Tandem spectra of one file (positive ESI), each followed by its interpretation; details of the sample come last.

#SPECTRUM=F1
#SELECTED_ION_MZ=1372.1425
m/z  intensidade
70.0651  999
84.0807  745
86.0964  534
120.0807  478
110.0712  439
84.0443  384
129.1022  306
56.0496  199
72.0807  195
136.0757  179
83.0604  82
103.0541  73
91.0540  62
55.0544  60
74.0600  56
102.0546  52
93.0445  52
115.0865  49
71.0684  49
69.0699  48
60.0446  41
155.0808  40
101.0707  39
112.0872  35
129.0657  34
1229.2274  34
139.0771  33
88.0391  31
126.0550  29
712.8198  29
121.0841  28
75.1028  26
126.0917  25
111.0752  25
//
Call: Fragments with one fitting formula: 136.0757 C8H10NO+, 129.1022 C6H13N2O+, 120.0807 C8H10N+, 110.0712 C5H8N3+, 103.0541 C8H7+, 102.0546 C4H8NO2+, 93.0445 C5H5N2+, 91.0540 C7H7+, 86.0964 C5H12N+, 84.0807 C5H10N+, 84.0443 C4H6NO+, 83.0604 C4H7N2+, 74.0600 C3H8NO+, 72.0807 C4H10N+, 70.0651 C4H8N+, 56.0496 C3H6N+, 55.0544 C4H7+. Often a marker: 136.0757 (tyrosine immonium), 120.0807 (phenylalanine immonium), 110.0712 (histidine immonium); isomers are possible. It comes off at 313 s.

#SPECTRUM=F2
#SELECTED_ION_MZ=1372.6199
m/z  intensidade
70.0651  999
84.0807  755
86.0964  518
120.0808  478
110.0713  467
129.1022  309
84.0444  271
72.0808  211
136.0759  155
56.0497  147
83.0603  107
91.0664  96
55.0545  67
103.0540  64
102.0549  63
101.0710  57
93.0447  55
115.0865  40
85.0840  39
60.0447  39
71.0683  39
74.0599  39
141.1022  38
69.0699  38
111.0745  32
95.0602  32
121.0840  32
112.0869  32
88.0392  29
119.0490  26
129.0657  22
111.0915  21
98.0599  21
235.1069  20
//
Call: Fragments with one fitting formula: 136.0759 C8H10NO+, 129.1022 C6H13N2O+, 120.0808 C8H10N+, 110.0713 C5H8N3+, 103.0540 C8H7+, 102.0549 C4H8NO2+, 101.0710 C4H9N2O+, 93.0447 C5H5N2+, 86.0964 C5H12N+, 84.0807 C5H10N+, 84.0444 C4H6NO+, 83.0603 C4H7N2+, 72.0808 C4H10N+, 70.0651 C4H8N+, 56.0497 C3H6N+, 55.0545 C4H7+. Often a marker: 136.0759 (tyrosine immonium), 120.0808 (phenylalanine immonium), 110.0713 (histidine immonium); isomers are possible. It comes off at 313 s.

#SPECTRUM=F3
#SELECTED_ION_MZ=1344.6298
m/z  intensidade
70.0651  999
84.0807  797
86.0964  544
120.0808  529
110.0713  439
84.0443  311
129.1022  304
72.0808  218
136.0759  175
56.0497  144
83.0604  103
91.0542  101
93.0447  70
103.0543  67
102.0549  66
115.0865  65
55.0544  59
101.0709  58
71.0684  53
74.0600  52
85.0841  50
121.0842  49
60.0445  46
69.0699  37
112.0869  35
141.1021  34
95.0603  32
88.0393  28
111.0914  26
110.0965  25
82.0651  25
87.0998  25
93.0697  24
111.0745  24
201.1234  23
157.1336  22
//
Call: Fragments with one fitting formula: 136.0759 C8H10NO+, 129.1022 C6H13N2O+, 120.0808 C8H10N+, 115.0865 C5H11N2O+, 110.0713 C5H8N3+, 103.0543 C8H7+, 102.0549 C4H8NO2+, 101.0709 C4H9N2O+, 93.0447 C5H5N2+, 91.0542 C7H7+, 86.0964 C5H12N+, 84.0807 C5H10N+, 84.0443 C4H6NO+, 83.0604 C4H7N2+, 74.0600 C3H8NO+, 72.0808 C4H10N+, 70.0651 C4H8N+, 56.0497 C3H6N+, 55.0544 C4H7+. Often a marker: 136.0759 (tyrosine immonium), 120.0808 (phenylalanine immonium), 110.0713 (histidine immonium); isomers are possible. It comes off at 314 s.

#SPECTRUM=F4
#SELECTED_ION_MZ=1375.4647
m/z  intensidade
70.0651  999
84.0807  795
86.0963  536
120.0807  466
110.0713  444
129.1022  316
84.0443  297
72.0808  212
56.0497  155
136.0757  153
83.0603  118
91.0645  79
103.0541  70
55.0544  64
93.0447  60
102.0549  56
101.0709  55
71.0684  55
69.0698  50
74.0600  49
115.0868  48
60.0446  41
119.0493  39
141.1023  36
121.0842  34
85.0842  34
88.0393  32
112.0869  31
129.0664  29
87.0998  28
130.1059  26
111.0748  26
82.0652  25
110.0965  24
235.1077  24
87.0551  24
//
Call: Fragments with one fitting formula: 136.0757 C8H10NO+, 129.1022 C6H13N2O+, 120.0807 C8H10N+, 110.0713 C5H8N3+, 103.0541 C8H7+, 102.0549 C4H8NO2+, 101.0709 C4H9N2O+, 93.0447 C5H5N2+, 86.0963 C5H12N+, 84.0807 C5H10N+, 84.0443 C4H6NO+, 83.0603 C4H7N2+, 72.0808 C4H10N+, 70.0651 C4H8N+, 69.0698 C5H9+, 56.0497 C3H6N+, 55.0544 C4H7+. Often a marker: 136.0757 (tyrosine immonium), 120.0807 (phenylalanine immonium), 110.0713 (histidine immonium); isomers are possible. It comes off at 314 s.

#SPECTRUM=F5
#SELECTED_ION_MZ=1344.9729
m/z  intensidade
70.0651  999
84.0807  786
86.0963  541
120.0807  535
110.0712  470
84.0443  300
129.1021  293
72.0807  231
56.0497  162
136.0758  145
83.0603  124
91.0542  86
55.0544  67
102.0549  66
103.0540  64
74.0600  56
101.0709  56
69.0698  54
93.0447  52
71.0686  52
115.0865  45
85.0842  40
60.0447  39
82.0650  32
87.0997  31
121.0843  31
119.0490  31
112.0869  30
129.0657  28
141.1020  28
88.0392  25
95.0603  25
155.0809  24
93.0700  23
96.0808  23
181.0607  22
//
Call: Fragments with one fitting formula: 136.0758 C8H10NO+, 129.1021 C6H13N2O+, 120.0807 C8H10N+, 110.0712 C5H8N3+, 103.0540 C8H7+, 102.0549 C4H8NO2+, 101.0709 C4H9N2O+, 93.0447 C5H5N2+, 91.0542 C7H7+, 86.0963 C5H12N+, 84.0807 C5H10N+, 84.0443 C4H6NO+, 83.0603 C4H7N2+, 74.0600 C3H8NO+, 72.0807 C4H10N+, 70.0651 C4H8N+, 69.0698 C5H9+, 56.0497 C3H6N+, 55.0544 C4H7+. Often a marker: 120.0807 (phenylalanine immonium), 110.0712 (histidine immonium), 86.0963 (leucine or isoleucine immonium); isomers are possible. It comes off at 314 s.

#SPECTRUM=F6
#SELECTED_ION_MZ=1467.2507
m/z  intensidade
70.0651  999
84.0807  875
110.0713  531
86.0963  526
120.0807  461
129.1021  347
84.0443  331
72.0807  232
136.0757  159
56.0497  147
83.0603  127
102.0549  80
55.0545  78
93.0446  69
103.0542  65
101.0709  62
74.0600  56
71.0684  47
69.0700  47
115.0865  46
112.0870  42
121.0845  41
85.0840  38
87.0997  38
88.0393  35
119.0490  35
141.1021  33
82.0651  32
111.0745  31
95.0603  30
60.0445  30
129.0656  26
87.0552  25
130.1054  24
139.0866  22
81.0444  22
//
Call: Fragments with one fitting formula: 136.0757 C8H10NO+, 129.1021 C6H13N2O+, 120.0807 C8H10N+, 110.0713 C5H8N3+, 103.0542 C8H7+, 102.0549 C4H8NO2+, 101.0709 C4H9N2O+, 93.0446 C5H5N2+, 86.0963 C5H12N+, 84.0807 C5H10N+, 84.0443 C4H6NO+, 83.0603 C4H7N2+, 74.0600 C3H8NO+, 72.0807 C4H10N+, 70.0651 C4H8N+, 56.0497 C3H6N+, 55.0545 C4H7+. Often a marker: 136.0757 (tyrosine immonium), 120.0807 (phenylalanine immonium), 110.0713 (histidine immonium); isomers are possible. It comes off at 315 s.

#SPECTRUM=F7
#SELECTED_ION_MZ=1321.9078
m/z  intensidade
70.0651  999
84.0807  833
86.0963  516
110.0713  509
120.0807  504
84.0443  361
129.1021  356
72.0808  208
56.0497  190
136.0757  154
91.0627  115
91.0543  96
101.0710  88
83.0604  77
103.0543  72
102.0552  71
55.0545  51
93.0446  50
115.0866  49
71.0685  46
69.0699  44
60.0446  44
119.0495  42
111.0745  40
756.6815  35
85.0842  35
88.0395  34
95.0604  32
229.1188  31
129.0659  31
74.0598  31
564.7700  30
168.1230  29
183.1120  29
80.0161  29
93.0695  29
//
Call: Fragments with one fitting formula: 136.0757 C8H10NO+, 129.1021 C6H13N2O+, 120.0807 C8H10N+, 110.0713 C5H8N3+, 103.0543 C8H7+, 102.0552 C4H8NO2+, 101.0710 C4H9N2O+, 91.0543 C7H7+, 86.0963 C5H12N+, 84.0807 C5H10N+, 84.0443 C4H6NO+, 83.0604 C4H7N2+, 72.0808 C4H10N+, 70.0651 C4H8N+, 56.0497 C3H6N+, 55.0545 C4H7+. Often a marker: 136.0757 (tyrosine immonium), 120.0807 (phenylalanine immonium), 110.0713 (histidine immonium); isomers are possible. It comes off at 315 s.

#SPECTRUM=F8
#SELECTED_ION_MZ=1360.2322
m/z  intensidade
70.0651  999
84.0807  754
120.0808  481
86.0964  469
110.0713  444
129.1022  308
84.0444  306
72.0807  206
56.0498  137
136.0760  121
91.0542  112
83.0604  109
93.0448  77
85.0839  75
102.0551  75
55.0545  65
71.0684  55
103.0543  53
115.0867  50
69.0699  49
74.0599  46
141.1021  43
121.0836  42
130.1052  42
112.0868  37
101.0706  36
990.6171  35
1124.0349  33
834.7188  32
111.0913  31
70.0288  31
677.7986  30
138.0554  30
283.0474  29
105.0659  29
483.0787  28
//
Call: Fragments with one fitting formula: 136.0760 C8H10NO+, 129.1022 C6H13N2O+, 120.0808 C8H10N+, 110.0713 C5H8N3+, 103.0543 C8H7+, 102.0551 C4H8NO2+, 93.0448 C5H5N2+, 91.0542 C7H7+, 86.0964 C5H12N+, 84.0807 C5H10N+, 84.0444 C4H6NO+, 83.0604 C4H7N2+, 72.0807 C4H10N+, 70.0651 C4H8N+, 56.0498 C3H6N+, 55.0545 C4H7+. Often a marker: 120.0808 (phenylalanine immonium), 110.0713 (histidine immonium), 86.0964 (leucine or isoleucine immonium); isomers are possible. It comes off at 315 s.

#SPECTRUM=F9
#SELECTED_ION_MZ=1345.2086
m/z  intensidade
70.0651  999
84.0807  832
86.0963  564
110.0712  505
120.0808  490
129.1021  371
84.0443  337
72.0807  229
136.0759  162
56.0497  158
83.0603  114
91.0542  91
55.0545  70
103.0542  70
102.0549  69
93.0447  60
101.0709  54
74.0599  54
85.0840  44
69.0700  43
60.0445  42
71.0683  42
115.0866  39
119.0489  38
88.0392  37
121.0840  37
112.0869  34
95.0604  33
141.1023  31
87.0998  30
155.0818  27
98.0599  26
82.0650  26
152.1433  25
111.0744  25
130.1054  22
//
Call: Fragments with one fitting formula: 136.0759 C8H10NO+, 129.1021 C6H13N2O+, 120.0808 C8H10N+, 110.0712 C5H8N3+, 103.0542 C8H7+, 102.0549 C4H8NO2+, 101.0709 C4H9N2O+, 93.0447 C5H5N2+, 91.0542 C7H7+, 86.0963 C5H12N+, 84.0807 C5H10N+, 84.0443 C4H6NO+, 83.0603 C4H7N2+, 74.0599 C3H8NO+, 72.0807 C4H10N+, 70.0651 C4H8N+, 56.0497 C3H6N+, 55.0545 C4H7+. Often a marker: 136.0759 (tyrosine immonium), 120.0808 (phenylalanine immonium), 110.0712 (histidine immonium); isomers are possible. It comes off at 316 s.

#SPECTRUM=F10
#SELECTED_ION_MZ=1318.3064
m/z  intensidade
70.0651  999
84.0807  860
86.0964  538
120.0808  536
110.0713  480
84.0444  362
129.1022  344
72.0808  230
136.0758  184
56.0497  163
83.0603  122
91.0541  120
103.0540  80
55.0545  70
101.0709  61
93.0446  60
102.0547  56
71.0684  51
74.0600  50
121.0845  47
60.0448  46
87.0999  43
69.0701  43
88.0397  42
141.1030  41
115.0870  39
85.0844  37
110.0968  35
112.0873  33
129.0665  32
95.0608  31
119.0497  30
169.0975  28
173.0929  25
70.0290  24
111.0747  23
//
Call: Fragments with one fitting formula: 136.0758 C8H10NO+, 129.1022 C6H13N2O+, 120.0808 C8H10N+, 110.0713 C5H8N3+, 103.0540 C8H7+, 102.0547 C4H8NO2+, 101.0709 C4H9N2O+, 93.0446 C5H5N2+, 91.0541 C7H7+, 86.0964 C5H12N+, 84.0807 C5H10N+, 84.0444 C4H6NO+, 83.0603 C4H7N2+, 74.0600 C3H8NO+, 72.0808 C4H10N+, 70.0651 C4H8N+, 56.0497 C3H6N+, 55.0545 C4H7+. Often a marker: 136.0758 (tyrosine immonium), 120.0808 (phenylalanine immonium), 110.0713 (histidine immonium); isomers are possible. It comes off at 316 s.

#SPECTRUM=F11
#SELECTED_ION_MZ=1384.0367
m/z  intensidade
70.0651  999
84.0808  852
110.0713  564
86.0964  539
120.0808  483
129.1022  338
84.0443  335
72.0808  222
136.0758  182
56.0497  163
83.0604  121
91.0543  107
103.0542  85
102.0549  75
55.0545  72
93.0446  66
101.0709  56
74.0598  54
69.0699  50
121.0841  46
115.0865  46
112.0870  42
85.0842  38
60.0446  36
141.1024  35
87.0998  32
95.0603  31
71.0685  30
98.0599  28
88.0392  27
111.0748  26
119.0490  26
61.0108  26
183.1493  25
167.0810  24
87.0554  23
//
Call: Fragments with one fitting formula: 136.0758 C8H10NO+, 129.1022 C6H13N2O+, 120.0808 C8H10N+, 110.0713 C5H8N3+, 103.0542 C8H7+, 102.0549 C4H8NO2+, 101.0709 C4H9N2O+, 93.0446 C5H5N2+, 91.0543 C7H7+, 86.0964 C5H12N+, 84.0808 C5H10N+, 84.0443 C4H6NO+, 83.0604 C4H7N2+, 74.0598 C3H8NO+, 72.0808 C4H10N+, 70.0651 C4H8N+, 69.0699 C5H9+, 56.0497 C3H6N+, 55.0545 C4H7+. Often a marker: 136.0758 (tyrosine immonium), 120.0808 (phenylalanine immonium), 110.0713 (histidine immonium); isomers are possible. It comes off at 316 s.

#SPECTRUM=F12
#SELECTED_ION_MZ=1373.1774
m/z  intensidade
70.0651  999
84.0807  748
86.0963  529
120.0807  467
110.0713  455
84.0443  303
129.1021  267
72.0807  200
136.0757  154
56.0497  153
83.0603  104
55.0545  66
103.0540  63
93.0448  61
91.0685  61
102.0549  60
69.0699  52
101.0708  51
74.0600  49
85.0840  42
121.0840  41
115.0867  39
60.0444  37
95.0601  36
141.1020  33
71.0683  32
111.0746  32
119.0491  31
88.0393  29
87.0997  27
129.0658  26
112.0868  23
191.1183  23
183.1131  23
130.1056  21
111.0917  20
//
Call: Fragments with one fitting formula: 136.0757 C8H10NO+, 129.1021 C6H13N2O+, 120.0807 C8H10N+, 110.0713 C5H8N3+, 103.0540 C8H7+, 102.0549 C4H8NO2+, 101.0708 C4H9N2O+, 93.0448 C5H5N2+, 86.0963 C5H12N+, 84.0807 C5H10N+, 84.0443 C4H6NO+, 83.0603 C4H7N2+, 72.0807 C4H10N+, 70.0651 C4H8N+, 69.0699 C5H9+, 56.0497 C3H6N+, 55.0545 C4H7+. Often a marker: 136.0757 (tyrosine immonium), 120.0807 (phenylalanine immonium), 110.0713 (histidine immonium); isomers are possible. It comes off at 316 s.

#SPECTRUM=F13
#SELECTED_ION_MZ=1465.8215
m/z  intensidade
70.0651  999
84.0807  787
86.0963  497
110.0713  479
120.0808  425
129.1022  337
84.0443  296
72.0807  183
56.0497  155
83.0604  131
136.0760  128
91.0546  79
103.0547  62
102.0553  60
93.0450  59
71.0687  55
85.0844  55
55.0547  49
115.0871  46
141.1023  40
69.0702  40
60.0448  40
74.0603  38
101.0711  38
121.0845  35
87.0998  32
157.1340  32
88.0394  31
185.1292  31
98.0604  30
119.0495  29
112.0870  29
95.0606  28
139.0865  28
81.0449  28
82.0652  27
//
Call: Fragments with one fitting formula: 136.0760 C8H10NO+, 129.1022 C6H13N2O+, 120.0808 C8H10N+, 110.0713 C5H8N3+, 103.0547 C8H7+, 102.0553 C4H8NO2+, 93.0450 C5H5N2+, 91.0546 C7H7+, 86.0963 C5H12N+, 84.0807 C5H10N+, 84.0443 C4H6NO+, 83.0604 C4H7N2+, 72.0807 C4H10N+, 70.0651 C4H8N+, 56.0497 C3H6N+. Often a marker: 120.0808 (phenylalanine immonium), 110.0713 (histidine immonium), 86.0963 (leucine or isoleucine immonium); isomers are possible. It comes off at 317 s.

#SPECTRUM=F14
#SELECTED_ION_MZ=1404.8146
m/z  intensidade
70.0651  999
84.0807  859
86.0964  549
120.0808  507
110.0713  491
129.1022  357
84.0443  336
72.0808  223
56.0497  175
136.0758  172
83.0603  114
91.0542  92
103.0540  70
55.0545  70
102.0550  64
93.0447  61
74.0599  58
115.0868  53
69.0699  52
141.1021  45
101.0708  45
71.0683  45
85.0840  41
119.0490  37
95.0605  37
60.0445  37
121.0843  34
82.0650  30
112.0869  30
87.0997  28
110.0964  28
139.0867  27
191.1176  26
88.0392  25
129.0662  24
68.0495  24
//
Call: Fragments with one fitting formula: 136.0758 C8H10NO+, 129.1022 C6H13N2O+, 120.0808 C8H10N+, 115.0868 C5H11N2O+, 110.0713 C5H8N3+, 103.0540 C8H7+, 102.0550 C4H8NO2+, 93.0447 C5H5N2+, 91.0542 C7H7+, 86.0964 C5H12N+, 84.0807 C5H10N+, 84.0443 C4H6NO+, 83.0603 C4H7N2+, 74.0599 C3H8NO+, 72.0808 C4H10N+, 70.0651 C4H8N+, 69.0699 C5H9+, 56.0497 C3H6N+, 55.0545 C4H7+. Often a marker: 136.0758 (tyrosine immonium), 120.0808 (phenylalanine immonium), 110.0713 (histidine immonium); isomers are possible. It comes off at 317 s.

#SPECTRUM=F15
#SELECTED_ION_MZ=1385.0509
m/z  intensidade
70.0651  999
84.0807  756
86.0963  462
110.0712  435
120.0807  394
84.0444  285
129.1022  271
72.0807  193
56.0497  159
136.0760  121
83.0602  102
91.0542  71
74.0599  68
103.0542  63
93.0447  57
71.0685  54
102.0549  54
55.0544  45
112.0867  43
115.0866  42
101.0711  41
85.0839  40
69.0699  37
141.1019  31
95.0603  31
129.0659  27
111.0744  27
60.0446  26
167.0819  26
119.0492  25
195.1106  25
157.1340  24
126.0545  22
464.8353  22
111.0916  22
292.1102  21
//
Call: Fragments with one fitting formula: 136.0760 C8H10NO+, 129.1022 C6H13N2O+, 120.0807 C8H10N+, 110.0712 C5H8N3+, 103.0542 C8H7+, 102.0549 C4H8NO2+, 93.0447 C5H5N2+, 91.0542 C7H7+, 86.0963 C5H12N+, 84.0807 C5H10N+, 84.0444 C4H6NO+, 83.0602 C4H7N2+, 74.0599 C3H8NO+, 72.0807 C4H10N+, 70.0651 C4H8N+, 56.0497 C3H6N+. Often a marker: 120.0807 (phenylalanine immonium), 110.0712 (histidine immonium), 86.0963 (leucine or isoleucine immonium); isomers are possible. It comes off at 317 s.

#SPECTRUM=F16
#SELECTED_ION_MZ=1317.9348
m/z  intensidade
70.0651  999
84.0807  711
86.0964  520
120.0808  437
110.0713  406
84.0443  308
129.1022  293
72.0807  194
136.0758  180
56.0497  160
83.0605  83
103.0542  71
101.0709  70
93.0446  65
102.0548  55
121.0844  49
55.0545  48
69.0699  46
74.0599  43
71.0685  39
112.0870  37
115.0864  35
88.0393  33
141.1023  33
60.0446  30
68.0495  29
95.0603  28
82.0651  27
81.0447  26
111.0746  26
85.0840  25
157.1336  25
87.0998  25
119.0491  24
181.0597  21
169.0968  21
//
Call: Fragments with one fitting formula: 136.0758 C8H10NO+, 129.1022 C6H13N2O+, 120.0808 C8H10N+, 110.0713 C5H8N3+, 103.0542 C8H7+, 102.0548 C4H8NO2+, 101.0709 C4H9N2O+, 93.0446 C5H5N2+, 86.0964 C5H12N+, 84.0807 C5H10N+, 84.0443 C4H6NO+, 83.0605 C4H7N2+, 72.0807 C4H10N+, 70.0651 C4H8N+, 56.0497 C3H6N+. Often a marker: 136.0758 (tyrosine immonium), 120.0808 (phenylalanine immonium), 110.0713 (histidine immonium); isomers are possible. It comes off at 317 s.

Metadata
Organism or sample type: Mus musculus
Mass spectrometer: Q Exactive
Study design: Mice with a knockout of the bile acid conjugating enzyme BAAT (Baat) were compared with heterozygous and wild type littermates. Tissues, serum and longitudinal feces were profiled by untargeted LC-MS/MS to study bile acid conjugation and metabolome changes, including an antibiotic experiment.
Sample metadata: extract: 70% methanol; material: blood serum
Data set: BAAT knockout mouse metabolome
